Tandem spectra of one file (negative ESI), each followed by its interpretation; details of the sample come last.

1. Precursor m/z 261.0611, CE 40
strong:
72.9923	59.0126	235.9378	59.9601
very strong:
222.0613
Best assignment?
Ion formula C10H13O8-; adduct and structure open. Another ion of the same compound would help confirm this. Much of the strong signal is not assigned to this ion. The spectrum may be mixed. Retention time: 32 s.

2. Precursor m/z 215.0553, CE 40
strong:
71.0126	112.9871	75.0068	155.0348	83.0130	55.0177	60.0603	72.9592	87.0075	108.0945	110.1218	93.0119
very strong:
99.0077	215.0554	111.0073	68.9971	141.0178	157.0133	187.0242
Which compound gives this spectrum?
Tentative composition C9H11O6-. Estimated probability 0.68. The spectrum may be mixed. Retention time: 32 s.
Annotated peaks: 55.0177 = C3H3O- (C6H8O5 lost) | 68.9971 = C3HO2- (C6H10O4 lost) | 71.0126 = C3H3O2- (C6H8O4 lost) | 75.0068 = C2H3O3- (C7H8O3 lost) | 83.0130 = C4H3O2- (C5H8O4 lost) | 87.0075 = C3H3O3- (C6H8O3 lost) | 99.0077 = C4H3O3- (C5H8O3 lost) | 111.0073 = C5H3O3- (C4H8O3 lost) | 112.9871 = C4HO4- (C5H10O2 lost) | 141.0178 = C6H5O4- (C3H6O2 lost) | 155.0348 = C7H7O4- (C2H4O2 lost) | 157.0133 = C6H5O5- (C3H6O lost) | 187.0242 = C7H7O6- (C2H4 lost) | 215.0554 = C9H11O6- (precursor)

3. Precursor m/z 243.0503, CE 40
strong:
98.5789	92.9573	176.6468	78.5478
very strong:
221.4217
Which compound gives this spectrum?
Ion formula C10H11O7-; adduct and structure open. This scan alone may not settle the call. Much of the strong signal is not assigned to this ion. The spectrum may be mixed. Retention time: 32 s.

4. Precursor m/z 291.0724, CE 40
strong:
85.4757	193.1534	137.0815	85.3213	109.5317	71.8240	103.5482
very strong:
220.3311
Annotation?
Tentative composition C11H15O9-. Another ion of the same compound would help confirm this. Much of the strong signal is not assigned to this ion. The spectrum may be mixed. Retention time: 32 s.

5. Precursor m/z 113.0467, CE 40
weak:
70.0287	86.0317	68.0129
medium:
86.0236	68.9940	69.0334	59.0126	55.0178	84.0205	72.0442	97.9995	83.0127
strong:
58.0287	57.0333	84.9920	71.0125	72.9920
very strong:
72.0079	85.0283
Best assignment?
Tentative composition C3H5N4O-. Estimated probability 0.61. The spectrum may be mixed. Retention time: 32 s.
Annotated peaks: 58.0287 = C2H4NO- (CHN3 lost)

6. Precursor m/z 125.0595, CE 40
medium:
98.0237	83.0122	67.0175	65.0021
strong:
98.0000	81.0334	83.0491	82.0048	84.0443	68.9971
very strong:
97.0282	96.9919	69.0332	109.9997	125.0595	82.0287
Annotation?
Tentative composition C7H9O2-. Another ion of the same compound would help confirm this. The spectrum may be mixed. Retention time: 33 s.

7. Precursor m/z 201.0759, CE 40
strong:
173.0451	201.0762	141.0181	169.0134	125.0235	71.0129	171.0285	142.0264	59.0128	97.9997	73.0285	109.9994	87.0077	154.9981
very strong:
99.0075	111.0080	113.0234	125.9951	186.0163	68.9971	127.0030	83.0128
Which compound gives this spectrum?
Tentative composition C9H13O5-. Another ion of the same compound would help confirm this. Estimated probability 0.77. The spectrum may be mixed. Retention time: 33 s.
Annotated peaks: 59.0128 = C2H3O2- (C7H10O3 lost) | 68.9971 = C3HO2- (C6H12O3 lost) | 71.0129 = C3H3O2- (C6H10O3 lost) | 73.0285 = C3H5O2- (C6H8O3 lost) | 83.0128 = C4H3O2- (C5H10O3 lost) | 87.0077 = C3H3O3- (C6H10O2 lost) | 99.0075 = C4H3O3- (C5H10O2 lost) | 111.0080 = C5H3O3- (C4H10O2 lost) | 113.0234 = C5H5O3- (C4H8O2 lost) | 125.0235 = C6H5O3- (C3H8O2 lost) | 127.0030 = C5H3O4- (C4H10O lost) | 141.0181 = C6H5O4- (C3H8O lost) | 171.0285 = C7H7O5- (C2H6 lost) | 173.0451 = C7H9O5- (C2H4 lost) | 201.0762 = C9H13O5- (precursor)

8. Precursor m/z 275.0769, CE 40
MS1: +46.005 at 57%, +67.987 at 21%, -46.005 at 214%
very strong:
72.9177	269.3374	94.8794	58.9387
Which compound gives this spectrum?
Ion formula C11H15O8-; adduct and structure open. This scan alone may not settle the call. Much of the strong signal is not assigned to this ion. Retention time: 33 s.

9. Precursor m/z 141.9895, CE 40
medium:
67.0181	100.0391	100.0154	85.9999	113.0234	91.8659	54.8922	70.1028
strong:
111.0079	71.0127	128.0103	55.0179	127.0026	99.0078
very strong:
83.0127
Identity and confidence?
No formula scored well. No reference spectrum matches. The spectrum may be mixed. Retention time: 33 s.

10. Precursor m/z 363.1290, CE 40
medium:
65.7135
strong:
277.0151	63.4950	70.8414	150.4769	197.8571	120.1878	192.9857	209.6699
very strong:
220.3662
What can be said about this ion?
Tentative composition C15H23O10-. This scan alone may not settle the call. Much of the strong signal is not assigned to this ion. The spectrum may be mixed. Retention time: 33 s.

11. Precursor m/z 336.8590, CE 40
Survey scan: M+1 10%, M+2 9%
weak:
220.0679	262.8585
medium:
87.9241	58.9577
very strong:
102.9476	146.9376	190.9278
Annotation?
Likely inorganic or metal-containing ion. Estimated probability 0.80. Retention time: 36 s.

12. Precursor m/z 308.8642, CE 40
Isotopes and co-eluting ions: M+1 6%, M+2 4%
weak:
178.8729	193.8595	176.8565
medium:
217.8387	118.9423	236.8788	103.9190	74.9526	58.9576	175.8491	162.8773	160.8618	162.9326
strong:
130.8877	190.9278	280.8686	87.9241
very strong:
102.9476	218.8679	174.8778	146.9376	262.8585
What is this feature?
Likely inorganic or metal-containing ion. Estimated probability 0.80. Retention time: 36 s.

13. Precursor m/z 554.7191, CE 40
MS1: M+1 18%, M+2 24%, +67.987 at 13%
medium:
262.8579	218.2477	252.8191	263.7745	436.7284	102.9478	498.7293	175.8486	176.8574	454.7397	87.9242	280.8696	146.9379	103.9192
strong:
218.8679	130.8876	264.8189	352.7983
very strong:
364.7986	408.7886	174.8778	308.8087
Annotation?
Likely inorganic or metal-containing ion. Estimated probability 0.80. Retention time: 36 s.

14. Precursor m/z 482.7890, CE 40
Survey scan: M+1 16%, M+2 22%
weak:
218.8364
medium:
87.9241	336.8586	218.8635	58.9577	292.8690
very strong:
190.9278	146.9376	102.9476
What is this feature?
Likely inorganic or metal-containing ion. Estimated probability 0.80. Retention time: 36 s.

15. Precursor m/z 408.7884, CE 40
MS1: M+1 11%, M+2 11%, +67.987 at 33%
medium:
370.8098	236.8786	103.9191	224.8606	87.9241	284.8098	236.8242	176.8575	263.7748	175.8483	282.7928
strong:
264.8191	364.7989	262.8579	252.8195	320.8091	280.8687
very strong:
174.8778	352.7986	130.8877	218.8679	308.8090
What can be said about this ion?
Likely inorganic or metal-containing ion. Estimated probability 0.80. Retention time: 36 s.

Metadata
Source: Edwardsiella tarda
Instrument: Agilent 6470A
Preparation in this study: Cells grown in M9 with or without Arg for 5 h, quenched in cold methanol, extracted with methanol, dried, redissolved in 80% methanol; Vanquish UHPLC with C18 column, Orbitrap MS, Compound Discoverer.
Medium: M9 minimal medium
Material: Bacterial cells
Time: 5 h
Strain: ATCC 15947
Treatment: exogenous L-arginine
Project: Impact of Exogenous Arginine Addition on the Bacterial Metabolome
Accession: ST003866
